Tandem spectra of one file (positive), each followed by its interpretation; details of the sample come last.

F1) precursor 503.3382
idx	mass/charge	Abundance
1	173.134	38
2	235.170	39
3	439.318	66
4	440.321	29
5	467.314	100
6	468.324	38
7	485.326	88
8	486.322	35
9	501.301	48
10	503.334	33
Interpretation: Composition C30H47O6+; not identified further. Elutes at 346 s.

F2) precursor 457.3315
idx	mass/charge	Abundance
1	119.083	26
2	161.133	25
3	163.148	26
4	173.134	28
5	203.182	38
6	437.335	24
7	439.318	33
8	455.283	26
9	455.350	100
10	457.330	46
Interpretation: Composition C29H45O4+; not identified further. Some main peaks are unassigned, so the spectrum may be mixed. Elutes at 346 s.

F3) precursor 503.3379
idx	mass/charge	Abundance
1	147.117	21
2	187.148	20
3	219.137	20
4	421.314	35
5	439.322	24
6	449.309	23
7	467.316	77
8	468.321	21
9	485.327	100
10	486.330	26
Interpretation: Ion C30H47O6+, likely [M+H]+ of C30H46O6; structure open. Class: Prenol lipids. Elutes at 347 s.
Assigned peaks: 485.327 = C30H45O5+; 467.316 = C30H43O4+; 439.322 = C29H43O3+; 219.137 = C14H19O2+; 187.148 = C14H19+; 147.117 = C11H15+

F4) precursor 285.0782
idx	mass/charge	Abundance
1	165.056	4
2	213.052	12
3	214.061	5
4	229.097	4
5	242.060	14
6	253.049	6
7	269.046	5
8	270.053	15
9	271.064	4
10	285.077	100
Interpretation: Ion formula probably C16H13O5+. This scan alone may not settle the call. Elutes at 348 s.

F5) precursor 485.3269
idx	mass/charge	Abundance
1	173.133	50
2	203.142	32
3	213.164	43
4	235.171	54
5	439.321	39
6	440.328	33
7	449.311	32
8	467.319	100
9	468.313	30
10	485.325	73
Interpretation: Composition C30H45O5+; not identified further. Elutes at 348 s.

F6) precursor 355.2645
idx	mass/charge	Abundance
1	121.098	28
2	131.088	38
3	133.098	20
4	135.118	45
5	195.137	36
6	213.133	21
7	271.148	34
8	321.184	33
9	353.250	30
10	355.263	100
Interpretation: Composition C24H35O2+; not identified further. This scan alone may not settle the call. Some main peaks are unassigned, so the spectrum may be mixed. Elutes at 349 s.

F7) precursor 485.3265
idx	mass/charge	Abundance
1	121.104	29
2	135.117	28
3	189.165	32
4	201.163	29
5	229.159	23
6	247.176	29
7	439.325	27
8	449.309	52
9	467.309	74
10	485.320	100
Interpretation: By mass alone: 135.117 C10H15+. Elutes at 350 s.

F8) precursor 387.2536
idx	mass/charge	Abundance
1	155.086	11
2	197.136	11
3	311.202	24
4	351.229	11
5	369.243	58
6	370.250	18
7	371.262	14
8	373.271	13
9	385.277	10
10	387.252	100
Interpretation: Composition C24H35O4+; not identified further. Elutes at 351 s.

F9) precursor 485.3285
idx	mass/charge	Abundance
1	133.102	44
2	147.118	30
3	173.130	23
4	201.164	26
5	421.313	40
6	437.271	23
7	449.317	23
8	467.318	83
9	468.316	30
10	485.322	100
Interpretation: Composition C30H45O5+; not identified further. Elutes at 351 s.

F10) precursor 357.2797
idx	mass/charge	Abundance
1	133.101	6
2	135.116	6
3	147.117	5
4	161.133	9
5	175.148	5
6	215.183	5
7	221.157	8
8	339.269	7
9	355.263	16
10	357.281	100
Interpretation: Composition C24H37O2+; not identified further. Elutes at 352 s.

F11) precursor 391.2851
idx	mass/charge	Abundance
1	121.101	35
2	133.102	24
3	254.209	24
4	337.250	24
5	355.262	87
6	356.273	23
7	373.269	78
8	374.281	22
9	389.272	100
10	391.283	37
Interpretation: Composition C24H39O4+; not identified further. Elutes at 352 s.

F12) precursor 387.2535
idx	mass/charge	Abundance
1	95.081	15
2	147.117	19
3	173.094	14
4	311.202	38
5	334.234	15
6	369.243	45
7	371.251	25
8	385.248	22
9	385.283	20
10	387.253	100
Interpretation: Ion C24H35O4+, likely [M+H]+ of C24H34O4; structure open. Elutes at 352 s.

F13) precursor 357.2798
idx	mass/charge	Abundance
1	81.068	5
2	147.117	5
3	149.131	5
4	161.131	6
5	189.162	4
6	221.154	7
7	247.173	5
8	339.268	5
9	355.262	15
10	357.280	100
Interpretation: Composition C24H37O2+; not identified further. Elutes at 353 s.

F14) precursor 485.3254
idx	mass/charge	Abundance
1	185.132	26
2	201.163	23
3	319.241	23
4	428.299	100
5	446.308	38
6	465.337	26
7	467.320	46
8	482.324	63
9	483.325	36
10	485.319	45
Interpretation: Ion formula probably C30H45O5+. This scan alone may not settle the call. Some main peaks are unassigned, so the spectrum may be mixed. Elutes at 353 s.

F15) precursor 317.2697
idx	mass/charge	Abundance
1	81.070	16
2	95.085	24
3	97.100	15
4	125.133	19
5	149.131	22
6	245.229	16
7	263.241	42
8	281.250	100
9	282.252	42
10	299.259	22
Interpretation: Composition C18H37O4+; not identified further. This scan alone may not settle the call. Elutes at 355 s.

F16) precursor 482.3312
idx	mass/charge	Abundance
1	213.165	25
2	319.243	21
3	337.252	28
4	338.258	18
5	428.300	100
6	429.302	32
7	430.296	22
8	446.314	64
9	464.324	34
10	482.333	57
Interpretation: Mass differences fit 3 H2O to 428.300. Elutes at 356 s.

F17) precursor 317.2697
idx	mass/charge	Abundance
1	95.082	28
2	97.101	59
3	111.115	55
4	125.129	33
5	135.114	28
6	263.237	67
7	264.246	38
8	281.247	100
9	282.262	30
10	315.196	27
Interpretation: Composition C18H37O4+; not identified further. Some main peaks are unassigned, so the spectrum may be mixed. Elutes at 356 s.

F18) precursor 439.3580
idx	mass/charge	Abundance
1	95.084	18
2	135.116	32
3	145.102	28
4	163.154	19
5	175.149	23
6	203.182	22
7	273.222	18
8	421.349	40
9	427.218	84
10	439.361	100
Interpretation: By mass alone: 135.116 C10H15+. Elutes at 359 s.

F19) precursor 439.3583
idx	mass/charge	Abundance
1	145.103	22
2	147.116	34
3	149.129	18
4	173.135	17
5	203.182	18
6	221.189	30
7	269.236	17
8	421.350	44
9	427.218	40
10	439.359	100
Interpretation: Unknown. Elutes at 360 s.

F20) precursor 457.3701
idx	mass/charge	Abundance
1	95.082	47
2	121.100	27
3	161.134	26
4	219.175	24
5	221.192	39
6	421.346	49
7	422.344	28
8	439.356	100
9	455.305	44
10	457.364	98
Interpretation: Mass differences fit 2 H2O to 421.346. By mass alone: 121.100 C9H13+. Elutes at 360 s.

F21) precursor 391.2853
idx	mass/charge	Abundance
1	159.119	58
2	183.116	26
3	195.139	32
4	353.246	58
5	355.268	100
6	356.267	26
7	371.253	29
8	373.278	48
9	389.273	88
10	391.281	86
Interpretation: No confident match or formula. Elutes at 361 s.

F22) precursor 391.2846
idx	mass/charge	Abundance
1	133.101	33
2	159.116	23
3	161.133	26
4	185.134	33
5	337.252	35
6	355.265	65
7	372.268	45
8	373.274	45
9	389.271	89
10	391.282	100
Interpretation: Composition C24H39O4+; not identified further. Elutes at 362 s.

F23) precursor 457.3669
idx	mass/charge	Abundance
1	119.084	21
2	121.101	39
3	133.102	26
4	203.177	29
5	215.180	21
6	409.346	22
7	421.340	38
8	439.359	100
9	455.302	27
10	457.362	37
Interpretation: Ion formula probably C30H49O3+. Elutes at 362 s.

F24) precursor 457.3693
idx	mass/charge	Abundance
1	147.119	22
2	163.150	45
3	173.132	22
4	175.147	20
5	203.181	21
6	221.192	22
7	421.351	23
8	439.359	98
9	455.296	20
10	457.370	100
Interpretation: Composition C30H49O3+; not identified further. This scan alone may not settle the call. Elutes at 364 s.

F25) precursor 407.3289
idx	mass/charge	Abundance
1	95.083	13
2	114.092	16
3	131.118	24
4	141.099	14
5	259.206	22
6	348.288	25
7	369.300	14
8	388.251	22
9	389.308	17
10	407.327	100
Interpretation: Ion formula probably C24H43N2O3+. This scan alone may not settle the call. Elutes at 364 s.

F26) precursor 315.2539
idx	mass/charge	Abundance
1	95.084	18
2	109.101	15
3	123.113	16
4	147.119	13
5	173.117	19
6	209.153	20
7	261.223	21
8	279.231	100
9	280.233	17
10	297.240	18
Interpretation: Ion C18H35O4+, likely [M+H]+ of C18H34O4; structure open. Elutes at 366 s.
Assigned peaks: 279.231 = C18H31O2+; 173.117 = C9H17O3+; 109.101 = C8H13+; 95.084 = C7H11+

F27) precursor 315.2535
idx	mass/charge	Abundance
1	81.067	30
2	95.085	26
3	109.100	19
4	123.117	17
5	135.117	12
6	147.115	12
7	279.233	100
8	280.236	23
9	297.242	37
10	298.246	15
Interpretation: Composition C18H35O4+; not identified further. This scan alone may not settle the call. Elutes at 367 s.
Assigned peaks: 297.242 = C18H33O3+; 279.233 = C18H31O2+; 135.117 = C10H15+; 123.117 = C9H15+; 95.085 = C7H11+

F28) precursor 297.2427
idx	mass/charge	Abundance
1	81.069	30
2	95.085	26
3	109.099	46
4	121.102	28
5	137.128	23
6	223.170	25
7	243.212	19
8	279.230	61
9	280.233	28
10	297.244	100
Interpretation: Mass differences fit H2O to 279.230. By mass alone: 95.085 C7H11+, 81.069 C6H9+. Elutes at 367 s.

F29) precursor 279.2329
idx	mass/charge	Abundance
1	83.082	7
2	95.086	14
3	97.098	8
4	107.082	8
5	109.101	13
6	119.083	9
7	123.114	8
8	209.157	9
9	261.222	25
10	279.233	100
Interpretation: Composition C18H31O2+; not identified further. Elutes at 368 s.

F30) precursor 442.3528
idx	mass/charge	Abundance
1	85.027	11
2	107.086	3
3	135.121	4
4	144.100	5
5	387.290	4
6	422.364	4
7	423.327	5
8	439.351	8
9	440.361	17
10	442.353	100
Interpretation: Ion formula probably C25H48NO5+. This scan alone may not settle the call. Elutes at 368 s.

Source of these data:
Organism or sample type: Mus musculus
Instrument: maXis
Method: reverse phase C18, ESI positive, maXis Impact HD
Time: 11 months
Strain: C57Bl/6
Antibiotics: none
Health: no IgA
Treatment: normal chow diet
Material: feces
Extract: ethanol-water (9:1)
Genotype: Iga knockout
Study: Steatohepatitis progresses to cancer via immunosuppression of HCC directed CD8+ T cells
